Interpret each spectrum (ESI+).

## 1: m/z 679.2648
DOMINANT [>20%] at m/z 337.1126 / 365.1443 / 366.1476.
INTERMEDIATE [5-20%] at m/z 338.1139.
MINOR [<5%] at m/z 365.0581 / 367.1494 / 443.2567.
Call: Candidate ion formulas, none certain: C33H43O15+ (score 0.21, explains 100%). Retention time: 183 s.

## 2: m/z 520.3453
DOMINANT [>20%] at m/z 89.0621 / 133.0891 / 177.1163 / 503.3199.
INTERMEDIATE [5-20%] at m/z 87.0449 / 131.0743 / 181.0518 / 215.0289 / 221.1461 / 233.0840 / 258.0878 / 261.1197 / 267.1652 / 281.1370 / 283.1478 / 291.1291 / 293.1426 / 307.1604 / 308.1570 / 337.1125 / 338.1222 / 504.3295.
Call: Mass differences fit NH3 to 503.3199. Small ions: 87.0449 C4H7O2+. Retention time: 194 s.

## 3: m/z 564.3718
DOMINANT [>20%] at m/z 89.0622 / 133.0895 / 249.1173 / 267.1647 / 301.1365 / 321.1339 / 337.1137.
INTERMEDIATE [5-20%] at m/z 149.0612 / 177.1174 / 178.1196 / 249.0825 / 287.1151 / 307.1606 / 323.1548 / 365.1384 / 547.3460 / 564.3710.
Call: Best ion formula, uncertain: C28H54NO10+. This spectrum alone may not be enough to confirm it. Estimated probability 0.56. Retention time: 201 s.
Fragment ions: m/z 149.0612 C9H9O2+; m/z 287.1151 C13H19O7+; m/z 337.1137 C13H21O10+; m/z 547.3460 C28H51O10+; m/z 564.3710 C28H54NO10+ (precursor)

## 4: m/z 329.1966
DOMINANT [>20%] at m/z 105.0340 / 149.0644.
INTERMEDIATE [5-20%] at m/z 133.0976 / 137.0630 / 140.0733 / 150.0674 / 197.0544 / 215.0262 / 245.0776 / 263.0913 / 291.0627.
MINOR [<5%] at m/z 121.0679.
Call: Ion formula C17H29O6+; adduct and structure open. This ion alone may not settle the call. Some main peaks are unassigned, so the spectrum may be mixed. Retention time: 210 s.

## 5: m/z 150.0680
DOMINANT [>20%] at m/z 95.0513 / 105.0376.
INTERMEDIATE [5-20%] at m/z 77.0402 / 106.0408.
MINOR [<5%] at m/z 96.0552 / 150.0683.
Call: Best ion formula, uncertain: C7H8N3O+. A better scan would help confirm this. Some main peaks are unassigned, so the spectrum may be mixed. Retention time: 221 s.

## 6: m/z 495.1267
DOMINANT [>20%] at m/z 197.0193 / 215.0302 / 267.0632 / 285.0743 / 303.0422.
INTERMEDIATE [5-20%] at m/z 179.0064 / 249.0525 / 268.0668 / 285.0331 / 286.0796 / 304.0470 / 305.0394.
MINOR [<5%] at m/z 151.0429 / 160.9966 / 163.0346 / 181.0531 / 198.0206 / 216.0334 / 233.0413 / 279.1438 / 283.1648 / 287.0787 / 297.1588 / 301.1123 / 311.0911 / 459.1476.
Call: Candidate ion formulas, none certain: C21H23N2O12+ (score 0.13, explains 95%). Retention time: 225 s.

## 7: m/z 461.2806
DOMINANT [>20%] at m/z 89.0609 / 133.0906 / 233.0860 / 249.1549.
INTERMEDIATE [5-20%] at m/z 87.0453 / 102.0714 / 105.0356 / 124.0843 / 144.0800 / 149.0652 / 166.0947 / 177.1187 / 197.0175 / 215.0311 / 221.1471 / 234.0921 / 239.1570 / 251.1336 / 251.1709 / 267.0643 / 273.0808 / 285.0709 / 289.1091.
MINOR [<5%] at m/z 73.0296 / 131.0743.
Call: Small ions: 89.0609 C4H9O2+, 87.0453 C4H7O2+. Possible markers: 89.0609 (polyethylene glycol unit). Retention time: 230 s.

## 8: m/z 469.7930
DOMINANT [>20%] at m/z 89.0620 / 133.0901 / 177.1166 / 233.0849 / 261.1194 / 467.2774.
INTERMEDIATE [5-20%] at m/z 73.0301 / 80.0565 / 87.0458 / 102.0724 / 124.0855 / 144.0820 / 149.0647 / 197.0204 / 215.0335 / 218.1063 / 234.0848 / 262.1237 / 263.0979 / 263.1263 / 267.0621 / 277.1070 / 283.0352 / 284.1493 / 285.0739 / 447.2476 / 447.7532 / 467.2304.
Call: Small ions: 87.0458 C4H7O2+, 73.0301 C3H5O2+. Retention time: 231 s.

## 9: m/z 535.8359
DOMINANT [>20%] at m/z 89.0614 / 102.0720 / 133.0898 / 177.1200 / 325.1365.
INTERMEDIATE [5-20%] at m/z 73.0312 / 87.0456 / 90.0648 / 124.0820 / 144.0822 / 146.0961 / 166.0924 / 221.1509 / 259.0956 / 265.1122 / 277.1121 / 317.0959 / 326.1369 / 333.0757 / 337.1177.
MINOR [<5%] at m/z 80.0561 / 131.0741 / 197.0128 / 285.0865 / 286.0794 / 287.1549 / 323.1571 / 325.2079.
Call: Small ions: 89.0614 C4H9O2+, 87.0456 C4H7O2+. Possible markers: 89.0614 (polyethylene glycol unit). Retention time: 239 s.

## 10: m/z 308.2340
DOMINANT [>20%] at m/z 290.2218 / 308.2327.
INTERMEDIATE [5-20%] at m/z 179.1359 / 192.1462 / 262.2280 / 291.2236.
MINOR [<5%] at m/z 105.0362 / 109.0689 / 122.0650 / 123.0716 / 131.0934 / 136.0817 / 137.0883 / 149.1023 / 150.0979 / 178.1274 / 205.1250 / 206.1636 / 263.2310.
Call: Mass differences fit H2O to 290.2218, CH2O2 to 262.2280. Candidate ion formulas, none certain: C17H30N3O2+ (score 0.54, explains 38%). The first would be C17H29N3O2 as [M+H]+. Assuming C17H30N3O2+: fragment formulas: 290.2218 C17H28N3O+, 262.2280 C16H28N3+. Retention time: 254 s.

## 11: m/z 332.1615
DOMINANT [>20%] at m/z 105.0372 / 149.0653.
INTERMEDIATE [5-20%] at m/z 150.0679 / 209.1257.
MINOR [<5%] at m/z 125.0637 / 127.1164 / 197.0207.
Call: Best ion formula, uncertain: C16H27ClNO4+. A better scan would help confirm this. Some main peaks are unassigned, so the spectrum may be mixed. Retention time: 257 s.

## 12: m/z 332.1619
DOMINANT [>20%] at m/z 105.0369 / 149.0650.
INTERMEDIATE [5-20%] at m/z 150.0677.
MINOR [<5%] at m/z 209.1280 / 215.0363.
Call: Best ion formula, uncertain: C16H27ClNO4+. A better scan would help confirm this. Some main peaks are unassigned, so the spectrum may be mixed. Retention time: 261 s.

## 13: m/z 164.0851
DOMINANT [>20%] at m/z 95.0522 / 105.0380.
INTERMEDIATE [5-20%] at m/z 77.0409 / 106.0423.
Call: Candidate ion formulas, none certain: C5H14N3OS+ (score 0.31, explains 76%). Retention time: 266 s.

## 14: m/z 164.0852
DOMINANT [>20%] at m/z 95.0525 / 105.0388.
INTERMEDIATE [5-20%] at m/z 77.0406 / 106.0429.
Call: Candidate ion formulas, none certain: C5H14N3OS+ (score 0.34, explains 78%). Retention time: 273 s.

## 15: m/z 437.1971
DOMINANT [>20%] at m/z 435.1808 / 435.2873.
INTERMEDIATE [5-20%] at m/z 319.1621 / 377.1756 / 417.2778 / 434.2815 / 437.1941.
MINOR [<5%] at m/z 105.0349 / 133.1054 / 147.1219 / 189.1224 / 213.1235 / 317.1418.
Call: Best ion formula, uncertain: C24H30NaO6+. Retention time: 284 s.

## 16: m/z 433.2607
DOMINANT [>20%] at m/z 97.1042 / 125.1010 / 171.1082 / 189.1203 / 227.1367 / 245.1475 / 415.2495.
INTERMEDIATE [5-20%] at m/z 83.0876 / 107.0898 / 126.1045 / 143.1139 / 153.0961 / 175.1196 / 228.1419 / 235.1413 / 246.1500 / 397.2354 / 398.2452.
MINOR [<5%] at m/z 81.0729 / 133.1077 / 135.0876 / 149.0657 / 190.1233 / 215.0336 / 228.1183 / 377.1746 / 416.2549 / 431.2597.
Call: Mass differences fit H2O to 415.2495. Small ions: 83.0876 C6H11+. Retention time: 293 s.

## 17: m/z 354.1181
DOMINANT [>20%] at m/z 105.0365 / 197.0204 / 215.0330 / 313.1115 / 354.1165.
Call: Likely metal adduct ion. A better scan would help confirm this. Estimated probability 0.70. Retention time: 310 s.

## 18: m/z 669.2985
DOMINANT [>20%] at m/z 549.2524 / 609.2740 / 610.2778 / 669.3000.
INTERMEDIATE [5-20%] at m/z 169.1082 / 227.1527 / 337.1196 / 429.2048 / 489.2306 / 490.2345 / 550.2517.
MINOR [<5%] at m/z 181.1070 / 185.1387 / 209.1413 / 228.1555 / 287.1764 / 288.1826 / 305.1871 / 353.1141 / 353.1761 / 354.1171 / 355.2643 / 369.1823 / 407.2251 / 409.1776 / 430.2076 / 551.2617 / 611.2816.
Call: Mass differences fit C2H4O2 to 609.2740, C6H12O6 to 489.2306. Retention time: 323 s.

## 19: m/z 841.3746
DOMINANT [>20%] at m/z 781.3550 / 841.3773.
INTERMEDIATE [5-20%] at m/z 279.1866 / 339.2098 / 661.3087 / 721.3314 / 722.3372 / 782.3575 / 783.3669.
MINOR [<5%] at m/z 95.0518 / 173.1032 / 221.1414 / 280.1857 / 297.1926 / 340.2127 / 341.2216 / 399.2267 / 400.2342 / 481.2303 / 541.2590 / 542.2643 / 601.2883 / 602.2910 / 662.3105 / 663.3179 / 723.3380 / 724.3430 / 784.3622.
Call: Mass differences fit C2H4O2 to 781.3550, C6H12O6 to 661.3087. Retention time: 339 s.

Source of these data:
Sample origin: Homo sapiens
Mass spectrometer: maXis
Preparation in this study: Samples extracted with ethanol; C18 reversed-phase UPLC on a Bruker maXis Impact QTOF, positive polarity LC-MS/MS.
Run details: clinical group: healthy late preterm infant; material: skin swab; method: C18 RP-UPLC maXis Impact positive mode
